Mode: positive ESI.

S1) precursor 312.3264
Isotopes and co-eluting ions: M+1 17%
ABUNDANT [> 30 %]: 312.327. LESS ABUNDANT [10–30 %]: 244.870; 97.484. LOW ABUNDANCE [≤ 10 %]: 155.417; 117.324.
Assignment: Best ion formula, uncertain: C20H42NO+. Possibly formed in the source. RT = 5.4 min Energy setting: 25.

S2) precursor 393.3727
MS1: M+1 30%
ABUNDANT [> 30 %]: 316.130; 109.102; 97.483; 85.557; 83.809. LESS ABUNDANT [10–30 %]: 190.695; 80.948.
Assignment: Best ion formula, uncertain: C26H49O2+. Much of the strong signal is not assigned to this ion. RT = 5.6 min Energy setting: 25.

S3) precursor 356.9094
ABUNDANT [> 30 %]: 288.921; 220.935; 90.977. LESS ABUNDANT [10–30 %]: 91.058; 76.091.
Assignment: Reads as inorganic or metal-containing ion. (p = 0.65). RT = 5.6 min Energy setting: 25.

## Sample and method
Organism or sample type: Homo sapiens
Mass spectrometer: Thermo Q Exactive Orbitrap
Sample: a blank or control run
Run details: medium: DMEM with 10% fetal bovine serum; method: positive ion mode; strain: RCC4; extract: methanol-chloroform lipid extraction; material: renal cancer cells; genotype: control shRNA (shNC)
Title: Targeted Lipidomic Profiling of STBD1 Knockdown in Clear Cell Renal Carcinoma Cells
